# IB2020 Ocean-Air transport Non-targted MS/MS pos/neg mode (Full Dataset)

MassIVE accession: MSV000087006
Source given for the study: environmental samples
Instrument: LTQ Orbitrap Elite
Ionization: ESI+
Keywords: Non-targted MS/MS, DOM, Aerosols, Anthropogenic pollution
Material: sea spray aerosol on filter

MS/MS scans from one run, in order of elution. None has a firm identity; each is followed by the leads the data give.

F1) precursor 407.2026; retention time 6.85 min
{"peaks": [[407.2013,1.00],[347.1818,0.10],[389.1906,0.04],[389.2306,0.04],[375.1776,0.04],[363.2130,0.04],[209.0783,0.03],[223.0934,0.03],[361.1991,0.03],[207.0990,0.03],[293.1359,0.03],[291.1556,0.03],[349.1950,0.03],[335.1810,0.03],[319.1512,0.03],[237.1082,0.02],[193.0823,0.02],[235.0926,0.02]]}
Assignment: Ion C20H32NaO7+, likely [M+Na]+ of C20H32O7; structure open. Confidence 0.79.
Assigned peaks: m/z 407.2013 C20H32NaO7+ (precursor); m/z 375.1776 C19H28NaO6+; m/z 363.2130 C19H32NaO5+; m/z 347.1818 C18H28NaO5+; m/z 335.1810 C17H28NaO5+; m/z 319.1512 C16H24NaO5+; m/z 293.1359 C14H22NaO5+; m/z 291.1556 C15H24NaO4+; m/z 237.1082 C11H18NaO4+; m/z 235.0926 C11H16NaO4+; m/z 223.0934 C10H16NaO4+; m/z 209.0783 C9H14NaO4+; m/z 207.0990 C10H16NaO3+; m/z 193.0823 C9H14NaO3+

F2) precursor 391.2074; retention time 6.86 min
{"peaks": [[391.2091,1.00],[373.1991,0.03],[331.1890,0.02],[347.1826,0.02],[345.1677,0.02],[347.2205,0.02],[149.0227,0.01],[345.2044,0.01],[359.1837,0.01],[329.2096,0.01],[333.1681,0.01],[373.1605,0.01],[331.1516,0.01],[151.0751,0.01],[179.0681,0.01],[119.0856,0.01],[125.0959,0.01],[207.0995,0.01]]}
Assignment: Tentative composition C20H32NaO6+. Confidence 0.59.
Assigned peaks: m/z 391.2091 C20H32NaO6+ (precursor); m/z 347.1826 C18H28NaO5+; m/z 331.1890 C20H27O4+; m/z 331.1516 C17H24NaO5+; m/z 207.0995 C10H16NaO3+; m/z 179.0681 C8H12NaO3+; m/z 151.0751 C9H11O2+; m/z 149.0227 C8H5O3+; m/z 125.0959 C8H13O+; m/z 119.0856 C9H11+

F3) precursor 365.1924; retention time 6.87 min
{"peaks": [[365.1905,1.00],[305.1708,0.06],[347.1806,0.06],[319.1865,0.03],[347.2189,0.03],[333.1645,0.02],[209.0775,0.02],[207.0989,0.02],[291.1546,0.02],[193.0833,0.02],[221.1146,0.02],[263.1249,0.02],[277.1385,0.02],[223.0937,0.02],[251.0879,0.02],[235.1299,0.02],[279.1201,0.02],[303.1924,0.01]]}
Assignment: Tentative composition C18H30NaO6+. Confidence 0.58.
Assigned peaks: m/z 365.1905 C18H30NaO6+ (precursor); m/z 347.1806 C18H28NaO5+; m/z 319.1865 C17H28NaO4+; m/z 305.1708 C16H26NaO4+; m/z 303.1924 C17H28NaO3+; m/z 279.1201 C13H20NaO5+; m/z 263.1249 C13H20NaO4+; m/z 251.0879 C11H16NaO5+; m/z 235.1299 C12H20NaO3+; m/z 223.0937 C10H16NaO4+; m/z 221.1146 C11H18NaO3+; m/z 209.0775 C9H14NaO4+; m/z 207.0989 C10H16NaO3+; m/z 193.0833 C9H14NaO3+

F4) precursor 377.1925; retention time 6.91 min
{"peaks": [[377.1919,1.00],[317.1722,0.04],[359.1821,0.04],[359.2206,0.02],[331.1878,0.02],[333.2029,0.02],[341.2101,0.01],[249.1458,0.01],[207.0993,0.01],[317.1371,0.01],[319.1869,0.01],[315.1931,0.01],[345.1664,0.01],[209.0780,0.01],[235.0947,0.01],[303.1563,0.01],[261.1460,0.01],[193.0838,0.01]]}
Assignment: Tentative composition C19H30NaO6+. Confidence 0.59.
Assigned peaks: m/z 377.1919 C19H30NaO6+ (precursor); m/z 359.1821 C19H28NaO5+; m/z 345.1664 C18H26NaO5+; m/z 333.2029 C18H30NaO4+; m/z 331.1878 C18H28NaO4+; m/z 319.1869 C17H28NaO4+; m/z 317.1722 C17H26NaO4+; m/z 315.1931 C18H28NaO3+; m/z 303.1563 C16H24NaO4+; m/z 261.1460 C14H22NaO3+; m/z 249.1458 C13H22NaO3+; m/z 209.0780 C9H14NaO4+; m/z 207.0993 C10H16NaO3+; m/z 193.0838 C9H14NaO3+

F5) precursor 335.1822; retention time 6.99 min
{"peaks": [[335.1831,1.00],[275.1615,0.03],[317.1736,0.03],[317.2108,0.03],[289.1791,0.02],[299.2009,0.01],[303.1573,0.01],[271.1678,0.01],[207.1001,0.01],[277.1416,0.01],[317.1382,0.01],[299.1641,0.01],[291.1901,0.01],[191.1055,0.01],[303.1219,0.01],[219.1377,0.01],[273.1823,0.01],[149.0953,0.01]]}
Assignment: Tentative composition C17H28NaO5+. A better scan would help confirm this.

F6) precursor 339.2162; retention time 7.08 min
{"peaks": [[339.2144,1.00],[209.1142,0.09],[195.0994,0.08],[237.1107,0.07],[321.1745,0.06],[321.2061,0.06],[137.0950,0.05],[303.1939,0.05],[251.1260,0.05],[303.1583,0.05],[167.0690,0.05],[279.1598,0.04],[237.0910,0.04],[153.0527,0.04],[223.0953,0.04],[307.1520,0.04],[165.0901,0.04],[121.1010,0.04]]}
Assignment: Tentative composition C19H31O5+. Confidence 0.83.
Assigned peaks: m/z 339.2144 C19H31O5+ (precursor); m/z 321.2061 C19H29O4+; m/z 303.1939 C19H27O3+; m/z 237.1107 C13H17O4+; m/z 223.0953 C12H15O4+; m/z 167.0690 C9H11O3+; m/z 165.0901 C10H13O2+; m/z 137.0950 C9H13O+; m/z 121.1010 C9H13+

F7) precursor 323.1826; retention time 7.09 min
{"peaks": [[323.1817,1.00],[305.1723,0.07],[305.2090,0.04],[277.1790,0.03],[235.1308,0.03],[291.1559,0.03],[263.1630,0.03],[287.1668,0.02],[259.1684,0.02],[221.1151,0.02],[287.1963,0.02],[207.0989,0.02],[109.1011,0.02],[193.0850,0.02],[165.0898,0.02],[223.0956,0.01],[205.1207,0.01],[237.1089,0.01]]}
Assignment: Tentative composition C16H28NaO5+. A better scan would help confirm this. Confidence 0.79.
Assigned peaks: m/z 323.1817 C16H28NaO5+ (precursor); m/z 305.1723 C16H26NaO4+; m/z 291.1559 C15H24NaO4+; m/z 263.1630 C16H23O3+; m/z 237.1089 C11H18NaO4+; m/z 221.1151 C11H18NaO3+; m/z 207.0989 C10H16NaO3+; m/z 165.0898 C10H13O2+; m/z 109.1011 C8H13+

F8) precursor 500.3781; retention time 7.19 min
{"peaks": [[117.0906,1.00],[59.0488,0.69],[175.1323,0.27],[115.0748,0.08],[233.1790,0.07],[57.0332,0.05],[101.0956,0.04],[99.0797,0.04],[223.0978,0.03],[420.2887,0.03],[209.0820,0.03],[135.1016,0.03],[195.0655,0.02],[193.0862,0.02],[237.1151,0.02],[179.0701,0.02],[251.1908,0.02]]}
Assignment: Likely PPG (8), CC(O)COC(C)COC(C)COC(C)COC(C)COC(C)COC(C)COC(C)CO (C24H50O9, [M+NH4]+). Class: Organooxygen compounds. Confidence 0.71.
Possible structures for C24H50O9 [M+NH4]+ (probability): PPG (8), CC(O)COC(C)COC(C)COC(C)COC(C)COC(C)COC(C)COC(C)CO 0.71; CC(O)COC(C)COC(C)COC(C)COCC(C)OCC(C)OCC(C)OCC(C)O 0.06; something else 0.23
Assigned peaks: m/z 175.1323 C9H19O3+; m/z 117.0906 C6H13O2+; m/z 115.0748 C6H11O2+; m/z 59.0488 C3H7O+; m/z 57.0332 C3H5O+

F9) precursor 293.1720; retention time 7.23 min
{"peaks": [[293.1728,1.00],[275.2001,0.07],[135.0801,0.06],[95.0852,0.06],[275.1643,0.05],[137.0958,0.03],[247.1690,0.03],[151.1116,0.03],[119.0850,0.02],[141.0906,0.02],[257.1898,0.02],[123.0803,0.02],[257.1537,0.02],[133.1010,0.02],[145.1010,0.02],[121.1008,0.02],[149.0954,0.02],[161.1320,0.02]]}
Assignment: Low-mass fragments fit 151.1116 C10H15O+, 141.0906 C8H13O2+, 137.0958 C9H13O+, 123.0803 C8H11O+, 121.1008 C9H13+, 95.0852 C7H11+. Formula: undetermined. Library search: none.

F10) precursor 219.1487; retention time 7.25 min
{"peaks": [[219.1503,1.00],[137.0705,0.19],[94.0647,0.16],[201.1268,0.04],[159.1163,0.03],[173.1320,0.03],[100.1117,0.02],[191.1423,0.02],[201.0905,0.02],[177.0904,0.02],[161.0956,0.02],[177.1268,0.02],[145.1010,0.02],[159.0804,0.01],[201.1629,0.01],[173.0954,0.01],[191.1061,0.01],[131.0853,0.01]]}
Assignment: Low-mass fragments fit 173.1320 C13H17+, 159.1163 C12H15+, 145.1010 C11H13+, 137.0705 C7H9N2O+, 131.0853 C10H11+, 100.1117 C6H14N+, 94.0647 C6H8N+. Tentative formulas, best first: C13H19N2O+, score 0.46. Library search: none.

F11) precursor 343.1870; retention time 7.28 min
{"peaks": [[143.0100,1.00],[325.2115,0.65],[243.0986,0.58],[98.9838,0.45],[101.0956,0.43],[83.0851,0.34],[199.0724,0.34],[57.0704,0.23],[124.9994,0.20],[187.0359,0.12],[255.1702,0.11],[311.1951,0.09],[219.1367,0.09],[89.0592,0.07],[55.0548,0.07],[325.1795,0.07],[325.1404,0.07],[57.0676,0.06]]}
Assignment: Low-mass fragments fit 101.0956 C6H13O+, 89.0592 C4H9O2+, 83.0851 C6H11+. Formula: undetermined. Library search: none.

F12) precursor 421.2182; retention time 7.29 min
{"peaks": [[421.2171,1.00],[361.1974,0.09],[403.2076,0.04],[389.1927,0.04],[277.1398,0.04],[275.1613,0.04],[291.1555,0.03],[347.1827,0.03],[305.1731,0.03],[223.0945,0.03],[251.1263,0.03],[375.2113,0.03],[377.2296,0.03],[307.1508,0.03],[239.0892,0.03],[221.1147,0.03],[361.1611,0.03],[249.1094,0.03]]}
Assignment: Ion C21H34NaO7+, likely [M+Na]+ of C21H34O7; structure open. Confidence 0.77.
Assigned peaks: m/z 421.2171 C21H34NaO7+ (precursor); m/z 403.2076 C21H32NaO6+; m/z 389.1927 C20H30NaO6+; m/z 377.2296 C20H34NaO5+; m/z 361.1974 C19H30NaO5+; m/z 361.1611 C18H26NaO6+; m/z 347.1827 C18H28NaO5+; m/z 307.1508 C15H24NaO5+; m/z 305.1731 C18H25O4+; m/z 291.1555 C15H24NaO4+; m/z 277.1398 C14H22NaO4+; m/z 275.1613 C15H24NaO3+; m/z 251.1263 C14H19O4+; m/z 249.1094 C12H18NaO4+; m/z 239.0892 C10H16NaO5+; m/z 221.1147 C11H18NaO3+

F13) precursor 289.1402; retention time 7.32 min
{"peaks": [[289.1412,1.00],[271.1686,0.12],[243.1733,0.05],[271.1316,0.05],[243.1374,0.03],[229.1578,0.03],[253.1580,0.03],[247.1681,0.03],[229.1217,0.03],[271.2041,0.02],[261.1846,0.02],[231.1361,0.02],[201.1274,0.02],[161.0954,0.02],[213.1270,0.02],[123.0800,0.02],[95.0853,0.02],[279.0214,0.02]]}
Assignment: Tentative composition C15H22NaO4+. A better scan would help confirm this.

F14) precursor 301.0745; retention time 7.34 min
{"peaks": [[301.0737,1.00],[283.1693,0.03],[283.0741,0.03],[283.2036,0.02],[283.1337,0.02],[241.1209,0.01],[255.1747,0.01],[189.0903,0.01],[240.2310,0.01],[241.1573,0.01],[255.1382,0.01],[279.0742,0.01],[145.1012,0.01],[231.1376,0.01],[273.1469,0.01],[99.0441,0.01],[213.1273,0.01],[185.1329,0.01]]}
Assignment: Low-mass fragments fit 145.1012 C11H13+, 99.0441 C5H7O2+. Formula: undetermined. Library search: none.

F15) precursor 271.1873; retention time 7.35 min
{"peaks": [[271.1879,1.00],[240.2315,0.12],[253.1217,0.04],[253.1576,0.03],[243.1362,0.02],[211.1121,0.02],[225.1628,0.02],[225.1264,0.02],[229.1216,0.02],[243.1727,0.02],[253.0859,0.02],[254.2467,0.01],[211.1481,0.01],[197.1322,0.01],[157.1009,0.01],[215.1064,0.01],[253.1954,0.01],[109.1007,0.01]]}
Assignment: Formula: undetermined. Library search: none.

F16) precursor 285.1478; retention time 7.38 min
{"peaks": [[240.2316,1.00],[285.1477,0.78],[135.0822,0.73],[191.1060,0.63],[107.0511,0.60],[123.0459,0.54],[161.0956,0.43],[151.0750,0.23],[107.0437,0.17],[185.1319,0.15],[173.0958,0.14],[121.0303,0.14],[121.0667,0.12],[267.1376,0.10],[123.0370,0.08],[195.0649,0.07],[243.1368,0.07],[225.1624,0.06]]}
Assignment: Tentative composition C18H21O3+. This spectrum alone may not be enough to confirm it.

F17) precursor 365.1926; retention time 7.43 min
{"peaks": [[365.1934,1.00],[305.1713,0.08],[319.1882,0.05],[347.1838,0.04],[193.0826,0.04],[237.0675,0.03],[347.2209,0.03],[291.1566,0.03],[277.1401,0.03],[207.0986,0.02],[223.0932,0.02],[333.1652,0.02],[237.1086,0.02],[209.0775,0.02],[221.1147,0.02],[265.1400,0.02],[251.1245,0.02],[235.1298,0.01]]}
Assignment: Ion C18H30NaO6+, likely [M+Na]+ of C18H30O6; structure open. Confidence 0.76.
Assigned peaks: m/z 365.1934 C18H30NaO6+ (precursor); m/z 333.1652 C17H26NaO5+; m/z 319.1882 C17H28NaO4+; m/z 305.1713 C16H26NaO4+; m/z 291.1566 C15H24NaO4+; m/z 277.1401 C14H22NaO4+; m/z 265.1400 C13H22NaO4+; m/z 251.1245 C12H20NaO4+; m/z 237.1086 C11H18NaO4+; m/z 235.1298 C12H20NaO3+; m/z 223.0932 C10H16NaO4+; m/z 221.1147 C11H18NaO3+; m/z 209.0775 C9H14NaO4+; m/z 207.0986 C10H16NaO3+; m/z 193.0826 C9H14NaO3+

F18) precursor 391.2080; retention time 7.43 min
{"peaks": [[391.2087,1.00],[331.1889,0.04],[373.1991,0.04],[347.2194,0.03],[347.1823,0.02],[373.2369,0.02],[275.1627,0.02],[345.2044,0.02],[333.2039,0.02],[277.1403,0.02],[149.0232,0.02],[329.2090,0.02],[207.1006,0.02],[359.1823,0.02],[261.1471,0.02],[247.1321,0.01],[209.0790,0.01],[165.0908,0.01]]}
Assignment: Tentative composition C20H32NaO6+. Confidence 0.83.
Assigned peaks: m/z 391.2087 C20H32NaO6+ (precursor); m/z 359.1823 C19H28NaO5+; m/z 347.2194 C19H32NaO4+; m/z 347.1823 C18H28NaO5+; m/z 331.1889 C20H27O4+; m/z 329.2090 C19H30NaO3+; m/z 277.1403 C14H22NaO4+; m/z 275.1627 C17H23O3+; m/z 261.1471 C16H21O3+; m/z 247.1321 C15H19O3+; m/z 207.1006 C12H15O3+; m/z 165.0908 C10H13O2+; m/z 149.0232 C8H5O3+

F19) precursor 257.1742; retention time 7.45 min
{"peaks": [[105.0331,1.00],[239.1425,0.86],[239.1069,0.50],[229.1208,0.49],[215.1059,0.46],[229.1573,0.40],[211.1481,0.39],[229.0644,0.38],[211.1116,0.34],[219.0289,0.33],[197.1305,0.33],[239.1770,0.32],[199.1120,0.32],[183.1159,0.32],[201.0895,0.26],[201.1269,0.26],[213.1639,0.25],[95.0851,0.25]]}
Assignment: Tentative composition C14H25O4+. This spectrum alone may not be enough to confirm it.

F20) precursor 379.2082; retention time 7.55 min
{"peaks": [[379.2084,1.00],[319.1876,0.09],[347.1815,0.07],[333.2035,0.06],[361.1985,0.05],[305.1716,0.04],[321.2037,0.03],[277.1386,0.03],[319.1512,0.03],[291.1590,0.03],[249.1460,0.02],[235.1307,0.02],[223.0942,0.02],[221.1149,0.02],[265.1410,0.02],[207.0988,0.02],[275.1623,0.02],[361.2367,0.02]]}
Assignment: Tentative composition C19H32NaO6+. Confidence 0.63.
Assigned peaks: m/z 379.2084 C19H32NaO6+ (precursor); m/z 361.1985 C19H30NaO5+; m/z 347.1815 C18H28NaO5+; m/z 333.2035 C18H30NaO4+; m/z 321.2037 C17H30NaO4+; m/z 319.1876 C17H28NaO4+; m/z 319.1512 C16H24NaO5+; m/z 305.1716 C16H26NaO4+; m/z 291.1590 C17H23O4+; m/z 275.1623 C17H23O3+; m/z 265.1410 C13H22NaO4+; m/z 249.1460 C13H22NaO3+; m/z 235.1307 C12H20NaO3+; m/z 223.0942 C10H16NaO4+; m/z 221.1149 C11H18NaO3+; m/z 207.0988 C10H16NaO3+

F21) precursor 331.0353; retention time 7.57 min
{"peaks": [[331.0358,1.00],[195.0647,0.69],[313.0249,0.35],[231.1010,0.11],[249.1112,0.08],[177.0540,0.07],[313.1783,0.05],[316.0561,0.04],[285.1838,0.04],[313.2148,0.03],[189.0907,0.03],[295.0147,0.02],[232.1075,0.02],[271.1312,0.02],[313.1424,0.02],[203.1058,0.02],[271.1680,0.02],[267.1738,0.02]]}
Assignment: Losses from the precursor: H2O to 313.0249. Tentative formulas, best first: C16H12O6P+, score 0.26; C17H12ClO5+, score 0.10. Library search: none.

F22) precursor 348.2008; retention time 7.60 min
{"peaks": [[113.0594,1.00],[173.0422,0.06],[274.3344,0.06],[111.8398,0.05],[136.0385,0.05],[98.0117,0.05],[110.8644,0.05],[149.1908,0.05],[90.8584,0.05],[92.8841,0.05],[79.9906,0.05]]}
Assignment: Tentative composition C16H30NO7+. Confidence 0.74.
Assigned peaks: m/z 136.0385 C7H6NO2+; m/z 113.0594 C6H9O2+

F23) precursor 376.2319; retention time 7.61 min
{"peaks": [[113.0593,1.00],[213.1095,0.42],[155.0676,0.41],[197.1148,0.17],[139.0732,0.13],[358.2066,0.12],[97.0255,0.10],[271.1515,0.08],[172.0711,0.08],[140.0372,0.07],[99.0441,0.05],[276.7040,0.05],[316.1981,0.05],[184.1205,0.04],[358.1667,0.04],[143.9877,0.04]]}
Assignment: Tentative composition C18H34NO7+. This spectrum alone may not be enough to confirm it.

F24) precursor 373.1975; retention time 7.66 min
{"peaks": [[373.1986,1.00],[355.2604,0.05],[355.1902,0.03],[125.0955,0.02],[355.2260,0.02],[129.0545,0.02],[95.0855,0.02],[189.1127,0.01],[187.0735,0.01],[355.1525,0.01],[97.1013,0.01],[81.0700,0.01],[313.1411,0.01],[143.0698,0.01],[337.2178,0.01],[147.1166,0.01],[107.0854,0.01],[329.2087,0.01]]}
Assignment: Composition C20H30NaO5+; not identified further. Confidence 0.92.
Assigned peaks: m/z 373.1986 C20H30NaO5+ (precursor); m/z 329.2087 C19H30NaO3+; m/z 313.1411 C17H22NaO4+; m/z 147.1166 C11H15+; m/z 143.0698 C7H11O3+; m/z 129.0545 C6H9O3+; m/z 125.0955 C8H13O+; m/z 107.0854 C8H11+; m/z 97.1013 C7H13+; m/z 95.0855 C7H11+; m/z 81.0700 C6H9+

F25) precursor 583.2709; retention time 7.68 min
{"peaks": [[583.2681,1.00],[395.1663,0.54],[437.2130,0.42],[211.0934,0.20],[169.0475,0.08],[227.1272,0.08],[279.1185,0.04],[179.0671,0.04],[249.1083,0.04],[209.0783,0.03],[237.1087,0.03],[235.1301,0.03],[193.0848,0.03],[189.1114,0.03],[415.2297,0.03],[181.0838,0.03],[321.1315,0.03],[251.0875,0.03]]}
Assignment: Tentative composition C27H44NaO12+. Confidence 0.51.
Assigned peaks: m/z 583.2681 C27H44NaO12+ (precursor); m/z 437.2130 C21H34NaO8+; m/z 415.2297 C19H36NaO8+; m/z 395.1663 C18H28NaO8+; m/z 321.1315 C17H21O6+; m/z 279.1185 C13H20NaO5+; m/z 251.0875 C11H16NaO5+; m/z 249.1083 C12H18NaO4+; m/z 237.1087 C11H18NaO4+; m/z 235.1301 C12H20NaO3+; m/z 227.1272 C12H19O4+; m/z 211.0934 C9H16NaO4+; m/z 209.0783 C9H14NaO4+; m/z 193.0848 C11H13O3+; m/z 189.1114 C9H17O4+; m/z 181.0838 C8H14NaO3+; m/z 179.0671 C8H12NaO3+; m/z 169.0475 C6H10NaO4+
